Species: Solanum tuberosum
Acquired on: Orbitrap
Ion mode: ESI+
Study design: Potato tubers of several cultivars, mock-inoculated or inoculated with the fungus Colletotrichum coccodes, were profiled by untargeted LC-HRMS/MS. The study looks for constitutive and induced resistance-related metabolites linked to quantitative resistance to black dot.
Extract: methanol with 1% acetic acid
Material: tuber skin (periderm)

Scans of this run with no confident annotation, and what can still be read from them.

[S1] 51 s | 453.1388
(139.0389,100) "C7H7O3+" | (273.0753,24) "C15H13O5+" | (163.0384,21) "C9H7O3+"
(123.0442,18) "C7H7O2+" | (291.0865,17) "C15H15O6+" | (121.0288,9) "C7H5O2+"
(85.0290,8) "C4H5O2+" | (151.0384,7) "C8H7O3+" | (283.0825,4) "C13H15O7+"
(407.0234,4)
Tentatively Catechin 7-O-glucopyranoside, OCC1OC(Oc2cc(O)c3c(c2)OC(c2ccc(O)c(O)c2)C(O)C3)C(O)C(O)C1O or a related isomer (C21H24O11, [M+H]+). Likely class: Flavonoids. Confidence 0.52.
Possible structures for C21H24O11 [M+H]+ (probability): Catechin-5-O-glucoside, OCC1OC(Oc2cc(O)cc3c2CC(O)C(c2ccc(O)c(O)c2)O3)C(O)C(O)C1O, p=0.26 | Catechin 7-O-glucopyranoside, OCC1OC(Oc2cc(O)c3c(c2)OC(c2ccc(O)c(O)c2)C(O)C3)C(O)C(O)C1O, p=0.13 | Catechin 3'-glucoside, OCC1OC(Oc2cc(C3Oc4cc(O)cc(O)c4CC3O)ccc2O)C(O)C(O)C1O, p=0.06 | Catechin 4'-O-glucopyranoside, OCC1OC(Oc2ccc(C3Oc4cc(O)cc(O)c4CC3O)cc2O)C(O)C(O)C1O, p=0.05 | OCC1OC(CO)(OC2Cc3c(O)cc(O)cc3OC2c2ccc(O)c(O)c2)C(O)C1O, p=0.05 | not listed, p=0.45

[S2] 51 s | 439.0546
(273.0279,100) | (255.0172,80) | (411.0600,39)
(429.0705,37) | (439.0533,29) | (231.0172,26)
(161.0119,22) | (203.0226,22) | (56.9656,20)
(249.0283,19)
Likely metal adduct ion. Confidence 0.85.

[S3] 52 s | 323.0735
(323.0733,100) "precursor" | (185.0419,44) "C6H10NaO5+" | (161.0210,30) "C7H6NaO3+"
(203.0522,10) "C6H12NaO6+" | (85.0289,8) "C4H5O2+" | (69.0344,5) "C4H5O+"
(97.0288,5) "C5H5O2+" | (144.8342,5) | (259.3099,5)
(109.0287,4) "C6H5O2+"
Tentatively Benzoic acid + 1O, O-Hex, O=C(O)c1ccccc1OC1OC(CO)C(O)C(O)C1O or a related isomer (C13H16O8, [M+Na]+). Likely class: Organooxygen compounds. Confidence 0.53.
Possible structures for C13H16O8 [M+Na]+ (probability): Benzoic acid + 1O, O-Hex, O=C(O)c1ccccc1OC1OC(CO)C(O)C(O)C1O, p=0.13 | glucosyl salicylate, O=C(OC1OC(CO)C(O)C(O)C1O)c1ccccc1O, p=0.06 | not listed, p=0.81

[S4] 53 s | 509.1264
(509.1263,100) "precursor" | (317.0836,16) | (215.0307,10) "C10H8NaO4+"
(279.3092,1) | (167.8004,1) | (206.0631,1)
(178.0591,1) | (53.9826,1) | (74.9600,1)
Best ion formula, uncertain: C21H26NaO13+. Confidence 0.81.
Possible structures for C21H26O13 [M+Na]+ (probability): Fabiatrin, COc1cc2ccc(=O)oc2cc1OC1OC(COC2OCC(O)C(O)C2O)C(O)C(O)C1O, p=0.18 | Cc1cc(=O)c2c(O)cc(OC3OC(COC4OCC(O)C(O)C4O)C(O)C(O)C3O)cc2o1, p=0.05 | not listed, p=0.77

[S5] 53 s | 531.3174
(222.1121,100) "C12H16NO3+ (piece *CCCNC(=O)CCc1ccc(O)c(O)c1)" | (531.3170,59) "precursor" | (293.1853,51) "C16H25N2O3+ (piece *CCCCNCCCNC(=O)CCc1ccc(O)c(O)c1)"
(123.0440,19) "C7H7O2+ (piece *Cc1ccc(O)c(O)c1)" | (165.0544,16) "C9H9O3+ (piece *C(=O)CCc1ccc(O)c(O)c1)" | (112.1122,6) "C7H14N+"
(100.0760,4) | (129.1388,3) | (84.0814,2)
(58.0659,2)
[M+H]+ of C28H42N4O6, probably Kukoamine A, O=C(CCc1ccc(O)c(O)c1)NCCCNCCCCNCCCNC(=O)CCc1ccc(O)c(O)c1. Likely class: Phenols. Confidence 0.82.
Possible structures for C28H42N4O6 [M+H]+ (probability): Kukoamine A, O=C(CCc1ccc(O)c(O)c1)NCCCNCCCCNCCCNC(=O)CCc1ccc(O)c(O)c1, p=0.82 | Kukoamine B, NCCCN(CCCCNCCCNC(=O)CCc1ccc(O)c(O)c1)C(=O)CCc1ccc(O)c(O)c1, p=0.14 | not listed, p=0.04

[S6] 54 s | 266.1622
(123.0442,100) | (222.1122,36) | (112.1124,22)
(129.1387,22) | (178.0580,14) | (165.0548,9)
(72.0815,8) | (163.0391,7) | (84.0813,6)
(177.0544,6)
By mass alone: 129.1387 C7H17N2+, 112.1124 C7H14N+, 84.0813 C5H10N+, 72.0815 C4H10N+.

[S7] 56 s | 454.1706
(139.0389,100) "C7H7O3+" | (275.0910,70) "C15H15O5+" | (149.0596,28) "C9H9O2+"
(107.0495,26) "C7H7O+" | (191.0702,7) "C11H11O3+" | (163.0388,4) "C9H7O3+"
(169.0494,3) | (257.0804,3) | (145.0647,3)
(233.0812,2)
[M+NH4]+ of C21H24O10; probably OCC1OC(Oc2cc(O)c3c(c2)OC(c2ccc(O)cc2)C(O)C3)C(O)C(O)C1O or a near isomer. Confidence 0.90.
Possible structures for C21H24O10 [M+NH4]+ (probability): OCC1OC(Oc2cc(O)c3c(c2)OC(c2ccc(O)cc2)C(O)C3)C(O)C(O)C1O, p=0.25 | O=C(Cc1ccc(O)cc1)Cc1c(O)cc(O)cc1OC1OC(CO)C(O)C(O)C1O, p=0.04 | not listed, p=0.71

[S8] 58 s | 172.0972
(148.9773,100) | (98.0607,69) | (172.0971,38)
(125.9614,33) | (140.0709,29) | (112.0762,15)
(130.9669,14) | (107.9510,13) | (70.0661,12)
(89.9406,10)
Likely formula C8H13NO3 ([M+H]+, ion C8H14NO3+).

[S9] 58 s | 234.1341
(104.0713,100) "C4H10NO2+" | (216.1236,15) "C10H18NO4+" | (88.0403,12) "C3H6NO2+"
(234.1338,11) "precursor" | (72.0452,11) "C3H6NO+" | (202.1077,10) "C9H16NO4+"
(124.0762,7) "C7H10NO+" | (130.0503,7) "C5H8NO3+" | (184.0973,7) "C9H14NO3+"
(72.0816,7) "C4H10N+"
Tentatively Methyl pantothenate, COC(=O)CCNC(=O)C(O)C(C)(C)CO (C10H19NO5, [M+H]+). Likely class: Carboxylic acids and derivatives. Confidence 0.61.
Possible structures for C10H19NO5 [M+H]+ (probability): Methyl pantothenate, COC(=O)CCNC(=O)C(O)C(C)(C)CO, p=0.61 | not listed, p=0.39

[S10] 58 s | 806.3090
(177.0550,100) "C10H9O3+" | (145.0288,27) "C9H5O2+" | (142.0863,11) "C7H12NO2+"
(339.1069,7) "C16H19O8+" | (160.0975,5) "C7H14NO3+" | (85.0292,5) "C4H5O2+"
(806.3032,5) "precursor" | (498.1993,5) "C23H32NO11+" | (117.0336,4)
(125.0604,3)
Best ion formula, uncertain: C35H52NO20+. Confidence 0.77.

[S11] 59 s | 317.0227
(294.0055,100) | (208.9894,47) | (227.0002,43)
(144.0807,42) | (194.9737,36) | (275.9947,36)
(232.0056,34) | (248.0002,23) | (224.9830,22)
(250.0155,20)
Reads as iron adduct ion (FeC13H13N2O4+). Confidence 0.85.

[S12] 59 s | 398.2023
(85.0290,100) "C4H5O2+" | (73.0292,88) "C3H5O2+" | (145.0496,56) "C6H9O4+"
(97.0289,56) "C5H5O2+" | (133.0495,39) "C5H9O4+" | (69.0706,36) "C5H9+"
(127.0388,32) "C6H7O3+" | (69.0342,30) "C4H5O+" | (163.0601,29) "C6H11O5+"
(115.0394,29) "C5H7O3+"
Tentatively C=C(C)CCOC1OC(COC2OCC(O)C(O)C2O)C(O)C(O)C1O or a related isomer (C16H28O10, [M+NH4]+). Likely class: Fatty Acyls. Confidence 0.52.

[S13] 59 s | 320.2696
(100.1126,100) "C6H14N+" | (320.2693,42) "precursor" | (201.1121,28)
(105.0339,7) "C7H5O+" | (83.0863,5) "C6H11+" | (145.0847,3)
(108.0823,3)
Best ion formula, uncertain: C19H34N3O+. A better scan would help confirm this. Confidence 0.61.

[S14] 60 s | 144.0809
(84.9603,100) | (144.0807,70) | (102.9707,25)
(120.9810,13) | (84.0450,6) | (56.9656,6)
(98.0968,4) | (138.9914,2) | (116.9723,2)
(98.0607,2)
Best ion formula, uncertain: C10H10N+. Some main peaks are unassigned, so the spectrum may be mixed.

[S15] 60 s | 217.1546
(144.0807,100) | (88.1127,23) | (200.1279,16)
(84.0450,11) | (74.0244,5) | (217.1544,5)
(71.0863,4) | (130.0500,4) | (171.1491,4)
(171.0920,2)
Likely formula C10H20N2O3 ([M+H]+, ion C10H21N2O3+). Some main peaks are unassigned, so the spectrum may be mixed.

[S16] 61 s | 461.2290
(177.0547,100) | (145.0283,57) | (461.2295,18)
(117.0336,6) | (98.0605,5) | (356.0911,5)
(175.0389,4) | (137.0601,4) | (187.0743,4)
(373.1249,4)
Candidate ion formulas, none certain: C24H33N2O7+ (score 0.39, explains 73%).

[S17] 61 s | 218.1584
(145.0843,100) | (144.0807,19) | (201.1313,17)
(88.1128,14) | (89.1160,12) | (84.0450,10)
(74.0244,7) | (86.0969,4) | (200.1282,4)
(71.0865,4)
Ion formula C10H21N2O3+; adduct and structure open. The selected precursor is its M+1 isotope peak.

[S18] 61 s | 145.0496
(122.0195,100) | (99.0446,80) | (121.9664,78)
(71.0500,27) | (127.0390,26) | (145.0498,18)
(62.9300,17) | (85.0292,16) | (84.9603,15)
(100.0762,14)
Ion formula C6H9O4+; adduct and structure open. Some main peaks are unassigned, so the spectrum may be mixed.

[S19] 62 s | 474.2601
(222.1124,100) "C12H16NO3+ (piece *CCCNC(=O)CCc1ccc(O)c(O)c1)" | (474.2598,85) "precursor" | (165.0547,26) "C9H9O3+ (piece *C(=O)CCc1ccc(O)c(O)c1)"
(123.0442,24) "C7H7O2+ (piece *Cc1ccc(O)c(O)c1)" | (236.1278,8) "C13H18NO3+ (piece *CCCCNC(=O)CCc1ccc(O)c(O)c1)" | (100.0762,6) "C5H10NO+"
(72.0815,5) "C4H10N+" | (293.1866,3) | (112.1124,3)
(457.2352,2)
[M+H]+ of C25H35N3O6, probably Di-dihydrocaffeoyl spermidine, O=C(CCc1ccc(O)c(O)c1)NCCCCNCCCNC(=O)CCc1ccc(O)c(O)c1. Likely class: Phenols. Confidence 0.82.
Possible structures for C25H35N3O6 [M+H]+ (probability): Di-dihydrocaffeoyl spermidine, O=C(CCc1ccc(O)c(O)c1)NCCCCNCCCNC(=O)CCc1ccc(O)c(O)c1, p=0.82 | NCCCCN(CCCNC(=O)CCc1ccc(O)c(O)c1)C(=O)CCc1ccc(O)c(O)c1, p=0.06 | NCCCNCCCCN(C(=O)CCc1ccc(O)c(O)c1)C(=O)CCc1ccc(O)c(O)c1, p=0.03 | NCCCN(CCCCNC(=O)CCc1ccc(O)c(O)c1)C(=O)CCc1ccc(O)c(O)c1, p=0.03 | not listed, p=0.06

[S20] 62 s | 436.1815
(73.0292,100) "C3H5O2+" | (125.0600,70) "C7H9O2+" | (97.0289,69) "C5H5O2+"
(115.0393,68) "C5H7O3+" | (85.0291,61) "C4H5O2+" | (145.0495,41) "C6H9O4+"
(57.0344,38) "C3H5O+" | (127.0393,27) "C6H7O3+" | (69.0343,25) "C4H5O+"
(61.0294,20) "C2H5O2+"
Tentatively guaiacol-GX, COc1ccccc1OC1OC(COC2OCC(O)C(O)C2O)C(O)C(O)C1O or a related isomer (C18H26O11, [M+NH4]+). Likely class: Organooxygen compounds. Confidence 0.52.
Possible structures for C18H26O11 [M+NH4]+ (probability): guaiacol-GX, COc1ccccc1OC1OC(COC2OCC(O)C(O)C2O)C(O)C(O)C1O, p=0.26 | not listed, p=0.74

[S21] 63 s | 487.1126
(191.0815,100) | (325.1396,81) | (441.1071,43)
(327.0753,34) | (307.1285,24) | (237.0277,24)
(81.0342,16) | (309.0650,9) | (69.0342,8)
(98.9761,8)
Mass differences fit CH2O2 to 441.1071. By mass alone: 81.0342 C5H5O+, 69.0342 C4H5O+. Candidate ion formulas, none certain: C18H23N4O10S+ (score 0.15, explains 96%).

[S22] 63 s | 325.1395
(191.0814,100) "C10H11N2O2+ (piece *n1c(=O)c(=O)[nH]c2cc(C)c(C)cc21)" | (325.1393,37) "precursor" | (307.1290,31) "C15H19N2O5+"
(81.0341,17) "C5H5O+" | (69.0344,13) "C4H5O+" | (175.0864,10) "C10H11N2O+"
(99.0444,8) "C5H7O2+" | (71.0498,7) "C4H7O+" | (173.0717,4) "C10H9N2O+"
(147.0915,4) "C9H11N2+"
[M+H]+ of C15H20N2O6, probably Quinoxalinedione + 2Methyl +, Cc1cc2[nH]c(=O)c(=O)n(CC(O)C(O)C(O)CO)c2cc1C. Likely class: Diazanaphthalenes. Confidence 0.84.
Possible structures for C15H20N2O6 [M+H]+ (probability): Quinoxalinedione + 2Methyl +, Cc1cc2[nH]c(=O)c(=O)n(CC(O)C(O)C(O)CO)c2cc1C, p=0.84 | not listed, p=0.16

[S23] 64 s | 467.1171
(467.1162,100) "precursor" | (139.0393,22) "C7H7O3+" | (291.0860,18)
(177.0554,15) "C10H9O3+" | (137.0603,7) "C8H9O2+" | (145.0289,6) "C9H5O2+"
(305.1040,6) "C16H17O6+" | (345.0251,5) | (157.0977,4)
(464.4700,3)
Best ion formula, uncertain: C19H24NaO12+. This ion alone may not settle the call. Confidence 0.54.

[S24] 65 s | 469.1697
(469.1690,100) "precursor" | (232.0709,21) "C11H13NaO4+•" | (177.0549,12) "C10H9O3+"
(185.0423,6) "C6H10NaO5+" | (259.0788,6) "C9H16NaO7+" | (113.0215,6) "C3H6NaO3+"
(438.1506,5) "C19H27NaO10+•" | (121.0290,3) "C7H5O2+" | (167.0320,3) "C6H8NaO4+"
(439.1602,2) "C19H28NaO10+"
Tentatively COc1cc(C=CCO)cc(OC)c1OC(CO)COC1OC(CO)C(O)C(O)C1O or a related isomer (C20H30O11, [M+Na]+). Likely class: Organooxygen compounds. Confidence 0.66.
Possible structures for C20H30O11 [M+Na]+ (probability): COc1cc(C=CCO)cc(OC)c1OC(CO)COC1OC(CO)C(O)C(O)C1O, p=0.66 | not listed, p=0.34

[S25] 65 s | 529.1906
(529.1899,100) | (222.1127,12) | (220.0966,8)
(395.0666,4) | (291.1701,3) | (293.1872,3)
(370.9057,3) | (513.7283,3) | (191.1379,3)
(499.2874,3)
Ion formula C22H34NaO13+; adduct and structure open. This ion alone may not settle the call.

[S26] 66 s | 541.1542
(541.1534,100) "precursor" | (379.1004,59) "C16H20NaO9+" | (203.0529,14) "C6H12NaO6+"
(473.1062,7) | (185.0424,7) "C6H10NaO5+" | (224.9779,4)
(495.0864,3) | (361.0900,2) "C16H18NaO8+" | (333.0347,2)
(91.9702,2)
Tentatively COc1cc(C=CC(=O)OCC2OC(CO)(OC3OC(CO)C(O)C(O)C3O)C(O)C2O)ccc1O or a related isomer (C22H30O14, [M+Na]+). Likely class: Cinnamic acids and derivatives. Confidence 0.52.
Possible structures for C22H30O14 [M+Na]+ (probability): Arillatose B, COc1cc(C=CC(=O)OCC2OC(OC3(CO)OC(CO)C(O)C3O)C(O)C(O)C2O)ccc1O, p=0.17 | COc1cc(C=CC(=O)OCC2OC(CO)(OC3OC(CO)C(O)C(O)C3O)C(O)C2O)ccc1O, p=0.06 | Sibiricose A5, COc1cc(C=CC(=O)OC2C(O)C(CO)OC2(CO)OC2OC(CO)C(O)C(O)C2O)ccc1O, p=0.05 | not listed, p=0.72

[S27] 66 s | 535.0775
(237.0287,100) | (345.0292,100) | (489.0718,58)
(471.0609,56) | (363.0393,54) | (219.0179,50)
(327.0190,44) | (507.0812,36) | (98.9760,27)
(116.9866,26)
Mass differences fit CO to 507.0812, CH2O2 to 489.0718, CH2O2 + H2O to 471.0609.

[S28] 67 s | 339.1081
(177.0550,100) "C10H9O3+" | (145.0287,43) "C9H5O2+" | (147.0444,23) "C9H7O2+"
(117.0341,7) "C8H5O+" | (109.0289,7) "C6H5O2+" | (321.0982,7) "C16H17O7+"
(81.0345,4) "C5H5O+" | (149.0601,4) "C9H9O2+" | (85.0293,4) "C4H5O2+"
(69.0345,4)
Tentatively HY-N2723, COc1cc(C=CC(=O)OCC2OC(O)C(O)C(O)C2O)ccc1O or a related isomer (C16H20O9, [M+H-H2O]+). Likely class: Cinnamic acids and derivatives. Confidence 0.51.
Possible structures for C16H20O9 [M+H-H2O]+ (probability): HY-N2723, COc1cc(C=CC(=O)OCC2OC(O)C(O)C(O)C2O)ccc1O, p=0.19 | Feruloyl Hexoside, COc1cc(C=CC(=O)OC2OC(CO)C(O)C(O)C2O)ccc1O, p=0.14 | not listed, p=0.67

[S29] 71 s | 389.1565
(120.0810,100) "C8H10N+" | (166.0863,63) "C9H12NO2+" | (210.0758,17) "C10H12NO4+"
(149.0593,6) "C9H9O2+" | (272.0694,4)
Tentatively O=C(NC(Cc1ccccc1)C(=O)O)OC1OC(CO)C(O)C(O)C1O or a related isomer (C16H21NO9, [M+NH4]+). Confidence 0.61.
Possible structures for C16H21NO9 [M+NH4]+ (probability): O=C(NC(Cc1ccccc1)C(=O)O)OC1OC(CO)C(O)C(O)C1O, p=0.61 | not listed, p=0.39

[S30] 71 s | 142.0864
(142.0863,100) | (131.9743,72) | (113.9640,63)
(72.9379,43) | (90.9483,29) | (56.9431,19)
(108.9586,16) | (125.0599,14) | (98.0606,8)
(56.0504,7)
Best ion formula, uncertain: C7H12NO2+. Some main peaks are unassigned, so the spectrum may be mixed.
